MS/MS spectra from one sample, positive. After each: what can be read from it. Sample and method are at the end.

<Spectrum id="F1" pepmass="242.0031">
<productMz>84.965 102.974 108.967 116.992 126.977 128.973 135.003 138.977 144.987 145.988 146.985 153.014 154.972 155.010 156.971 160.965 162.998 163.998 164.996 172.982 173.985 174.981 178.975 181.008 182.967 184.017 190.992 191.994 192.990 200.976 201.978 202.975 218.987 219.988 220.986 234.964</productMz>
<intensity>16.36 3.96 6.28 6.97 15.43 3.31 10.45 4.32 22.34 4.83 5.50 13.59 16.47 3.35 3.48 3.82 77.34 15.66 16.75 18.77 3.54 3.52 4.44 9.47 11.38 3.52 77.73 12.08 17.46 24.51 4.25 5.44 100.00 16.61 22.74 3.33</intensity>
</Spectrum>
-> Reads as inorganic or metal-containing ion. Confidence 0.80. Observed at 0.3 min.

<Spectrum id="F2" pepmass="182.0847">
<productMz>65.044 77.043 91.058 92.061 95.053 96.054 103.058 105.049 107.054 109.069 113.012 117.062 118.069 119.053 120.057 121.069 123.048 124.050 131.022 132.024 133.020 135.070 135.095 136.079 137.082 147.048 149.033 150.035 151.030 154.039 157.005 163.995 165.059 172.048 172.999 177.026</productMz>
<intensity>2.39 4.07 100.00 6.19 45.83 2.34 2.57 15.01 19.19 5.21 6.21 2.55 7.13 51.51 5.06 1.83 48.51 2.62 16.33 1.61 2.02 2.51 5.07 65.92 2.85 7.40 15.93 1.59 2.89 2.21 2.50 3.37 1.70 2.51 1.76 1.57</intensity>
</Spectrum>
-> Neutral losses: CH2O2 to 136.079, C2H5NO2 to 107.054. Ranked ion formulas (unconfirmed): C6H16NO3S+, score 0.75. If right, neutral C6H15NO3S, [M+H]+. Assuming C6H16NO3S+: peaks explained: 147.048 C6H11O2S+, 136.079 C5H14NOS+, 123.048 C4H11O2S+, 119.053 C5H11OS+, 118.069 C5H12NS+, 107.054 C4H11OS+, 91.058 C4H11S+, 77.043 C3H9S+. Observed at 0.4 min.

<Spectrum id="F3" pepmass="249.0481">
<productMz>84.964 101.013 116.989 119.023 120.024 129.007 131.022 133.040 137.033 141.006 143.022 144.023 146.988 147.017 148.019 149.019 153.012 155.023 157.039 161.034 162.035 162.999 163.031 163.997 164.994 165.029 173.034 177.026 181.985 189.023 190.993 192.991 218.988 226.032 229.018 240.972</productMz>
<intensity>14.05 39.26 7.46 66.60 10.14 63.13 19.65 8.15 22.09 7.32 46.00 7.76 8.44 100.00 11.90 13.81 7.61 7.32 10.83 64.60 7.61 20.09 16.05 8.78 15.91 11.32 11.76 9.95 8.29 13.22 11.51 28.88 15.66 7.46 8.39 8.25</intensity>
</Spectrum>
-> Probably not a sample metabolite as such: calcium adduct ion, CaC11H14N2Cl+. Confidence 0.58. Observed at 0.4 min.

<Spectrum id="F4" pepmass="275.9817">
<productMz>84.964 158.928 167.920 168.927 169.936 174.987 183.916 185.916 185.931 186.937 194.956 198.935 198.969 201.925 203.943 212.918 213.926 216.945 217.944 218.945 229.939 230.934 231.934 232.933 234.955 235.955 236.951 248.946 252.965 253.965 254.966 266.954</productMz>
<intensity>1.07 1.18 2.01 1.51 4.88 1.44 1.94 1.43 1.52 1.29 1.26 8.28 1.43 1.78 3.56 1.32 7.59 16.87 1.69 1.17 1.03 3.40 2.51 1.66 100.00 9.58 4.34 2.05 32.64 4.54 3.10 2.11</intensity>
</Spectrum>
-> Reads as inorganic or metal-containing ion. Confidence 0.80. Observed at 0.1 min.

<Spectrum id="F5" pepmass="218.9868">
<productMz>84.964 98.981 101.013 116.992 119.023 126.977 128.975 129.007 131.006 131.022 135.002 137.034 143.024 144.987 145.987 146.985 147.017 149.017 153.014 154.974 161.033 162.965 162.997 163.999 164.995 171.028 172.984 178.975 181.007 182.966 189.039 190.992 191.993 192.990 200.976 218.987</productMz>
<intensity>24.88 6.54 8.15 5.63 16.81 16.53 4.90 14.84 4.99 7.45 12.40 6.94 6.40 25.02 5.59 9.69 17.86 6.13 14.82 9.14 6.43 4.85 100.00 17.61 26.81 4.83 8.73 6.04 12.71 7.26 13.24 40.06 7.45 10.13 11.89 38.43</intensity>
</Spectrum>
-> Neutral losses: H2O to 200.976, CO to 190.992, C2H2O3 to 144.987. Observed at 0.3 min.

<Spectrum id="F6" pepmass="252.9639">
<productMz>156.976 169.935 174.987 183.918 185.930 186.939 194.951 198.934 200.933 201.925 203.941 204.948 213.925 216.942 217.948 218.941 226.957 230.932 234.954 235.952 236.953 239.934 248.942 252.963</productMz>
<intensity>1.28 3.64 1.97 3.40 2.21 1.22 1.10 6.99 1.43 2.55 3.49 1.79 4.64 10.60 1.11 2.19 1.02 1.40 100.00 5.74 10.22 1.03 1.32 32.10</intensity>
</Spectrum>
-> Reads as inorganic or metal-containing ion. Confidence 0.80. Observed at 0.1 min.

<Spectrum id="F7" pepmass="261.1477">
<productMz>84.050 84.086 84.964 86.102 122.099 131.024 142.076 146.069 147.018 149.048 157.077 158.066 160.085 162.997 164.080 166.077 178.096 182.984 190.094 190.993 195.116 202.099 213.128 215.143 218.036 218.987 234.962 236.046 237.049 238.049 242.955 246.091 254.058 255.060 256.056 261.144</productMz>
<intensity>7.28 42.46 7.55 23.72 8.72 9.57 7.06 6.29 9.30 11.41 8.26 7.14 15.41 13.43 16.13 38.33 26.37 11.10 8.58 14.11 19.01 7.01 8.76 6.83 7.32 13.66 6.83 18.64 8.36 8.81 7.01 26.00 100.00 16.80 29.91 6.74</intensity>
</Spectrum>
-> Best ion formula, uncertain: C11H21N2O5+. A better scan would help confirm this. Much of the strong signal is not assigned to this ion. Observed at 0.6 min.

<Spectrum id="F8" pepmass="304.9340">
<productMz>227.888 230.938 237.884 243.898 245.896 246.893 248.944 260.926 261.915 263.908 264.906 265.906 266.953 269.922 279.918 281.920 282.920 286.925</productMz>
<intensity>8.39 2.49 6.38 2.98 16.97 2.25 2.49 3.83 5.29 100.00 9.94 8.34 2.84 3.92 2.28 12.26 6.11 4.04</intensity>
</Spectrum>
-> Reads as inorganic or metal-containing ion. Confidence 0.80. Observed at 0.1 min.

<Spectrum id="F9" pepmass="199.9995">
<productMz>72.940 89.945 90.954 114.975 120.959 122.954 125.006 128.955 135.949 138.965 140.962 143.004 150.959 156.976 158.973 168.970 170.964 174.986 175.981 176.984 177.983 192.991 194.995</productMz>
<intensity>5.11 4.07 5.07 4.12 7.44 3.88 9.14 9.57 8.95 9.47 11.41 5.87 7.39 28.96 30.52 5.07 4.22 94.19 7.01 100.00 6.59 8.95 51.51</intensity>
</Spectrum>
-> Reads as inorganic or metal-containing ion. Confidence 0.80. Observed at 0.1 min.

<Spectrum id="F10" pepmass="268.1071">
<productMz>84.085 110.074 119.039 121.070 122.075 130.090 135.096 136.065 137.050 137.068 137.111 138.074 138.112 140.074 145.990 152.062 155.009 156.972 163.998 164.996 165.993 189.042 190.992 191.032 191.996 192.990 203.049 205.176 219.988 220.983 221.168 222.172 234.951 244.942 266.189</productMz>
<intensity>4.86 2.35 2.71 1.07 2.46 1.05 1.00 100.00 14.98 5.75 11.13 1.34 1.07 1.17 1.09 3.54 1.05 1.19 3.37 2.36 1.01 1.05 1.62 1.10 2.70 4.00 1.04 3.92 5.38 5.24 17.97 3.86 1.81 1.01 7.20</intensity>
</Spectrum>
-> Likely formula C10H13N5O4 ([M+H]+, ion C10H14N5O4+). A better scan would help confirm this. Confidence 0.79. Observed at 0.5 min.
Candidates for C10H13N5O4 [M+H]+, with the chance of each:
  Adenosine, Nc1ncnc2c1ncn2C1OC(CO)C(O)C1O (0.06)
  2-(hydroxymethyl)-5-(2-imino-1H-purin-9-yl)oxolane-3,4-diol, N=c1nc2c(c[nH]1)ncn2C1OC(CO)C(O)C1O (0.05)
  something else (0.89)

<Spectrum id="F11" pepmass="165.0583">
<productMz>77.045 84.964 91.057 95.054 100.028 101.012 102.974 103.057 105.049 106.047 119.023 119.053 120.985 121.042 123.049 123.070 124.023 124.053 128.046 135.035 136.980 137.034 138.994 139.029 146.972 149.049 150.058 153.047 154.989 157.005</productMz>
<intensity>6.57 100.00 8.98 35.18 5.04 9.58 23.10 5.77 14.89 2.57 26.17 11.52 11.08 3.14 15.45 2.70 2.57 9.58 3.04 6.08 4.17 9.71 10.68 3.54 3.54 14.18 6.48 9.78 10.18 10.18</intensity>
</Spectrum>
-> Neutral losses: C2H2O to 123.049, CH2O2 to 119.053. Observed at 0.4 min.

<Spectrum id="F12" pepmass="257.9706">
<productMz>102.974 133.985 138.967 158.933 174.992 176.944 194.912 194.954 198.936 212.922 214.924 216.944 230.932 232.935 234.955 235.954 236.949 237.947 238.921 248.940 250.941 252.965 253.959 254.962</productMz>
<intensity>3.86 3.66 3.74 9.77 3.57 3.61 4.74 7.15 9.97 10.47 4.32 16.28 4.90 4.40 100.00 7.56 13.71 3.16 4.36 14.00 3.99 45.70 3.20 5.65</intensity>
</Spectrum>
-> Reads as inorganic or metal-containing ion. Confidence 0.80. Observed at 0.0 min.

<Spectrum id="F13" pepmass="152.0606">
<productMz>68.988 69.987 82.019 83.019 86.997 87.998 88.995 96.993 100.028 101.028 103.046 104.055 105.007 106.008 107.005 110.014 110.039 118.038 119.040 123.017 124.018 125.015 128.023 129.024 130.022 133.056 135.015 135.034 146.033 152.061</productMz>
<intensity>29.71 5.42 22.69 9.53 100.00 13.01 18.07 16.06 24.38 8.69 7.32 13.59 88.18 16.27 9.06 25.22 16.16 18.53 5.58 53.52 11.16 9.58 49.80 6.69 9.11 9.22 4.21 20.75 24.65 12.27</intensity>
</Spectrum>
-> Neutral losses: NH3 to 135.034, C3H6 to 110.014. Observed at 0.6 min.

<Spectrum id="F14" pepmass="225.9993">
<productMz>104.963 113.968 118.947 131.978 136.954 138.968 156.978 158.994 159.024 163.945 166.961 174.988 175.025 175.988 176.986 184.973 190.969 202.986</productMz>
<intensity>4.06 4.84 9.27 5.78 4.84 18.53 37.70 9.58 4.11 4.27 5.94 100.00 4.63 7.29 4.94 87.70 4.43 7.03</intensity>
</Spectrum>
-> Reads as inorganic or metal-containing ion. Confidence 0.80. Observed at 0.1 min.

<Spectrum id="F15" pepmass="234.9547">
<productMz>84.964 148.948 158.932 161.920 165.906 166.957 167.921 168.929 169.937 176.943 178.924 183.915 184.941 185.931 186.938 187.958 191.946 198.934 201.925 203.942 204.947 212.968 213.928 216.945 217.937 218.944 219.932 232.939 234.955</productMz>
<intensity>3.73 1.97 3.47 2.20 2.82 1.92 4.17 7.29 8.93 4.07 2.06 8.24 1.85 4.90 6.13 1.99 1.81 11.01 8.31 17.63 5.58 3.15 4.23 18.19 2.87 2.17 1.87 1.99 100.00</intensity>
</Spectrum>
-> Reads as inorganic or metal-containing ion. Confidence 0.80. Observed at 0.0 min.

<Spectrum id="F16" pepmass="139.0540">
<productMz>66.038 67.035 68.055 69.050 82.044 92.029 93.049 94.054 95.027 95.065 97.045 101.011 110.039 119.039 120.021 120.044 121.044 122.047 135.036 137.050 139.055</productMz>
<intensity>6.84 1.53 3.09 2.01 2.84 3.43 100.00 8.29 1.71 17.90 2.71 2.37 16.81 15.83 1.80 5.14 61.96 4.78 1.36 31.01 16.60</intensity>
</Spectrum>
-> Neutral losses: H2O to 121.044, CO2 to 95.065, CH2O2 to 93.049. Observed at 0.4 min.

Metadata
Organism: Mus musculus
MS platform: impact
Latitude and longitude as deposited: 32.84 N, 117.26 W
Extract: 50% methanol
Health: Chagas disease (infected)
Infection phase: post
Method: LC-MS C18 positive ESI, maXis Impact
Treatment: Trypanosoma cruzi infection (CL+Luc)
Time: day 35 post-infection
Material: feces
